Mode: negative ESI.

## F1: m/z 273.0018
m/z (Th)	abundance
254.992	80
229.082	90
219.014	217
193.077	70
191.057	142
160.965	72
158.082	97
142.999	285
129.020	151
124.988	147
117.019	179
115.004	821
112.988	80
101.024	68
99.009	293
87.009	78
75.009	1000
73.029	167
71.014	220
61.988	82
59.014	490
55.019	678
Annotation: Ranked ion formulas (unconfirmed): C6H10O10P- (score 0.70, explains 69%). If right, neutral C6H11O10P, [M-H]-. If C6H10O10P-: assigned ions: 254.992 C6H8O9P-, 160.965 C4H2O5P-, 142.999 C5H3O5-, 129.020 C5H5O4-, 117.019 C4H5O4-, 115.004 C4H3O4-, 112.988 C4HO4-, 101.024 C4H5O3-, 99.009 C4H3O3-, 87.009 C3H3O3-, 75.009 C2H3O3-, 73.029 C3H5O2-, 71.014 C3H3O2-, 59.014 C2H3O2-, 55.019 C3H3O-. Energy setting: 27.5.

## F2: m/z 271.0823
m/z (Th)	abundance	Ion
271.084	35	precursor
227.092	23
191.035	57	C10H7O4-
176.012	59
175.021	36
174.017	1000	C6H6O6-•
173.009	24
153.056	59	C8H9O3-
142.999	39
112.988	59	C4HO4-
109.066	26
99.009	33
88.040	46
83.014	24
72.993	28
71.014	26
59.014	65	C2H3O2-
Annotation: Likely formula C12H16O7 ([M-H]-, ion C12H15O7-). (p = 0.70). Energy setting: 27.5.

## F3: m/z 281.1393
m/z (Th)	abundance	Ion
281.139	1000	precursor
237.149	506
219.139	60
207.139	81	C13H19O2-
201.128	128	C14H17O-
189.128	125	C13H17O-
171.118	365	C13H15-
169.102	51	C13H13-
153.092	37	C9H13O2-
151.076	44	C9H11O2-
145.102	48	C11H13-
139.076	64	C8H11O2-
137.097	48	C9H13O-
123.082	330	C8H11O-
121.066	95	C8H9O-
111.081	50	C7H11O-
111.045	62	C6H7O2-
95.050	43	C6H7O-
87.009	175	C3H3O3-
83.050	142	C5H7O-
59.014	70	C2H3O2-
57.034	152	C3H5O-
Annotation: Likely formula C15H22O5 ([M-H]-, ion C15H21O5-). Likely class: Prenol lipids. (p = 0.99). Energy setting: 27.5.
Ranked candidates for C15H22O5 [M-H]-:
- CC(C=CC1(O)C2(C)COC1(C)CC(O)C2)=CC(=O)O: 0.43
- CC(C=CC1CC2(CO2)CC(CC(=O)O)O1)=CCCO: 0.09
- not listed: 0.48

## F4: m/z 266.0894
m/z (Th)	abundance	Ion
266.089	65	precursor
134.047	1000	C5H4N5- deprotonated adenine
107.036	51
Annotation: [M-H]- of C10H13N5O4, probably Adenosine, Nc1ncnc2c1ncn2C1OC(CO)C(O)C1O. (p = 0.78). Energy setting: 27.5.
Ranked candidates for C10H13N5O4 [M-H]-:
- Adenosine, Nc1ncnc2c1ncn2C1OC(CO)C(O)C1O: 0.78
- not listed: 0.22

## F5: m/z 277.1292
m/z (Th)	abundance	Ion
277.129	1000	precursor
259.118	243
241.108	63	C12H17O5-
215.129	43	C11H19O4-
197.118	31	C11H17O3-
179.108	31	C11H15O2-
145.051	20	C6H9O4-
129.056	19	C6H9O3-
115.076	26	C6H11O2-
115.040	106	C5H7O3-
113.061	63	C6H9O2-
101.061	63	C5H9O2-
99.082	27	C6H11O-
99.045	16	C5H7O2-
97.066	45	C6H9O-
87.045	19	C4H7O2-
85.066	18	C5H9O-
83.050	22	C5H7O-
73.030	42	C3H5O2-
71.050	81	C4H7O-
71.014	39	C3H3O2-
59.014	83	C2H3O2-
Annotation: Likely formula C12H22O7 ([M-H]-, ion C12H21O7-). (p = 0.99). Energy setting: 27.5.

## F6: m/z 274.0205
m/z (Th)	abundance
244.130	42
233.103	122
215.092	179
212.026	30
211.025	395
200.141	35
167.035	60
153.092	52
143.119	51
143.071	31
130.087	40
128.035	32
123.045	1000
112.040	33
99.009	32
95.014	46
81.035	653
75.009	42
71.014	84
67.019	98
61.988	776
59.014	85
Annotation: Ranked ion formulas (unconfirmed): C9H8NO9- (score 0.89, explains 66%). If C9H8NO9-: peaks explained: 167.035 C8H7O4-, 123.045 C7H7O2-, 95.014 C5H3O2-, 81.035 C5H5O-, 75.009 C2H3O3-, 71.014 C3H3O2-, 67.019 C4H3O-, 59.014 C2H3O2-. Energy setting: 27.5.

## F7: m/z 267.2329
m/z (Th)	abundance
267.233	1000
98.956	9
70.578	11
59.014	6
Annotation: Likely formula C17H32O2 ([M-H]-, ion C17H31O2-). Energy setting: 27.5.

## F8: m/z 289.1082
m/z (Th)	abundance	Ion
289.108	689	precursor
260.068	68
259.061	86
257.082	284
246.085	61
245.082	1000
231.066	86
229.086	80
217.050	140
216.079	213
215.071	432
201.056	284	C12H9O3-
200.048	123	C12H8O3-•
199.041	51	C12H7O3-
189.056	195	C11H9O3-
187.076	537	C12H11O2-
187.040	366	C11H7O3-
173.061	145	C11H9O2-
172.053	163	C11H8O2-•
159.045	145	C10H7O2-
101.024	119	C4H5O3-
68.998	108	C3HO2-
Annotation: Composition C16H17O5-; not identified further. (p = 1.00). Energy setting: 27.5.

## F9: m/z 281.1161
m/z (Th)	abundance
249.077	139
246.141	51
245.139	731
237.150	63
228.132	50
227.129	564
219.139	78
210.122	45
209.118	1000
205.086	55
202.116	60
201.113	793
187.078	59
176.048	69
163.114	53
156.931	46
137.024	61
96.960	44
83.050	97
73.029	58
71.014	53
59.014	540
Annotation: Neutral losses: HCl to 245.139. Fragments with one fitting formula: 163.114 C11H15O-, 83.050 C5H7O-, 73.029 C3H5O2-, 71.014 C3H3O2-, 59.014 C2H3O2-. Energy setting: 27.5.

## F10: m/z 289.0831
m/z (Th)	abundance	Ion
246.096	72
245.093	1000
229.144	129
227.129	36
209.118	44
204.086	51
203.083	813	C11H11N2O2-
201.103	31
187.098	33
159.092	66	C10H11N2-
142.066	62	C10H8N-
130.066	40	C9H8N-
116.051	302	C8H6N-
116.035	213	C4H6NO3-
98.025	173	C4H4NO2-
87.009	32
74.025	823	C2H4NO2-
72.045	41	C3H6NO-
72.009	63	C2H2NO2-
70.030	124	C3H4NO-
59.014	113	C2H3O2-
58.030	168	C2H4NO-
Annotation: Likely formula C14H14N2O5 ([M-H]-, ion C14H13N2O5-). Likely class: Carboxylic acids and derivatives. (p = 0.99). Energy setting: 27.5.
Ranked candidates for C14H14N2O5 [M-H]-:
- Malonyltryptophan, O=C(O)CC(=O)NC(Cc1c[nH]c2ccccc12)C(=O)O: 0.16
- not listed: 0.84

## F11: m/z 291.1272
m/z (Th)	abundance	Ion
291.127	441	precursor
96.960	1000	HO4S-
Annotation: Likely formula C13H24O5S ([M-H]-, ion C13H23O5S-). (p = 0.90). Energy setting: 27.5.

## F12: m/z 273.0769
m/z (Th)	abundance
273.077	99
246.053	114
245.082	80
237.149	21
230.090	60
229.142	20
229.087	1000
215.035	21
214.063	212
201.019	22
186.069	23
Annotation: Likely formula C15H14O5 ([M-H]-, ion C15H13O5-). Energy setting: 27.5.

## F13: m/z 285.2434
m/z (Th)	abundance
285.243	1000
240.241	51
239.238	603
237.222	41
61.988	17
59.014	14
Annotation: Composition C17H33O3-; not identified further. Energy setting: 27.5.

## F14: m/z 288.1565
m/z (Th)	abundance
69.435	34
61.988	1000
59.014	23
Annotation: Ion formula probably C12H22N3O5-. (p = 0.81). Energy setting: 27.5.

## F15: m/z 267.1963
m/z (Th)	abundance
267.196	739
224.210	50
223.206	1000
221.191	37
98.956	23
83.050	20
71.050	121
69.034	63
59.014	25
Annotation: Likely formula C16H28O3 ([M-H]-, ion C16H27O3-). Energy setting: 27.5.

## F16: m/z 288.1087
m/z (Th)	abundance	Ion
267.065	87
239.128	22
233.859	21
221.117	23
215.129	22
179.035	516	C9H7O4-
161.024	312	C9H5O3-
149.024	218	C8H5O3-
135.045	396	C8H7O2-
133.029	69	C8H5O2-
121.030	29
116.117	23
105.019	70	C3H5O4-
99.925	25
93.035	22
87.009	207	C3H3O3-
61.988	1000
59.014	65	C2H3O2-
Annotation: Ion formula probably C12H18NO7-. (p = 0.79). Energy setting: 27.5.

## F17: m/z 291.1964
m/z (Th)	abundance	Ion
291.196	1000	precursor
273.186	14
247.207	63
237.150	12	C14H21O3-
203.144	24	C14H19O-
193.160	5	C13H21O-
177.128	13	C12H17O-
175.113	8	C12H15O-
165.909	5
165.128	13	C11H17O-
153.128	10	C10H17O-
151.112	20	C10H15O-
148.089	16	C10H12O-•
109.066	6	C7H9O-
71.080	5
Annotation: Composition C18H27O3-; not identified further. (p = 1.00). Energy setting: 27.5.

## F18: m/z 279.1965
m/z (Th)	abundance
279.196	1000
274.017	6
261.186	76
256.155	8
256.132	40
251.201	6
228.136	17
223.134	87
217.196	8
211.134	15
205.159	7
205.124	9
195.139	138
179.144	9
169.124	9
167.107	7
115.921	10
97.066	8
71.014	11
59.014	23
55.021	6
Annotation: Likely the lipid FA 17:3;O (C17H28O3, [M-H]-). Energy setting: 27.5.

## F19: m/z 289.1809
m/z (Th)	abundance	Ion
289.181	1000	precursor
273.149	10
271.170	35
247.170	14
246.193	15
245.191	253
217.160	21	C15H21O-
191.144	78	C13H19O-
177.128	42	C12H17O-
163.113	46	C11H15O-
151.113	63	C10H15O-
149.097	41	C10H13O-
145.066	8
125.097	9
123.082	9
119.087	21	C9H11-
119.050	8
109.066	13	C7H9O-
97.066	9
95.050	10
83.050	10
59.014	40	C2H3O2-
Annotation: Composition C18H25O3-; not identified further. (p = 1.00). Energy setting: 27.5.

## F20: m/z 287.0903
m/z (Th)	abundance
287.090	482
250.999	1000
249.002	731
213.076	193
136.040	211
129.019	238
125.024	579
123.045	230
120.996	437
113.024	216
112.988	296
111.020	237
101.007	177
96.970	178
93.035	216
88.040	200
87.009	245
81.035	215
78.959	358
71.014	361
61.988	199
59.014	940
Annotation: Fragments with one fitting formula: 125.024 C6H5O3-, 113.024 C5H5O3-, 93.035 C6H5O-, 88.040 C3H6NO2-, 87.009 C3H3O3-, 81.035 C5H5O-, 71.014 C3H3O2-, 59.014 C2H3O2-. Commonly read as 113.024 (hexuronic acid or hexose fragment), 93.035 (phenolate), though other structures fit. Energy setting: 27.5.

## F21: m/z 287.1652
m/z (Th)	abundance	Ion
287.165	854	precursor
125.098	91	C8H13O-
118.074	36
117.071	1000	C9H9-
115.055	46	C9H7-
102.047	26
99.926	23
97.066	20
70.077	28
59.014	57	C2H3O2-
Annotation: A weak lead: FA 18:6;O, C18H24O3, [M-H]-. (p = 0.69). Energy setting: 27.5.

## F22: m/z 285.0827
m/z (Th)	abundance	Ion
249.003	24
110.985	23
105.019	1000	C3H5O4-
78.959	20
75.009	26
72.993	60	C2HO3-
59.014	25
Annotation: [M-H]- of C9H18O10; best candidate, uncertain: O=C(OC(O)C(O)C(O)C(O)C(O)CO)C(O)CO. (p = 0.69). Energy setting: 27.5.
Ranked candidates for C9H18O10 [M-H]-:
- O=C(OC(O)C(O)C(O)C(O)C(O)CO)C(O)CO: 0.69
- 3-(1,2,3,4,5,6-hexahydroxyhexoxy)-2-hydroxypropanoic acid, O=C(O)C(O)COC(O)C(O)C(O)C(O)C(O)CO: 0.05
- not listed: 0.26

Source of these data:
Source given for the study: Canna indica
MS platform: Q Exactive
Study: Reference metabolome of Canna indica, several tissues, redundant spectra removed
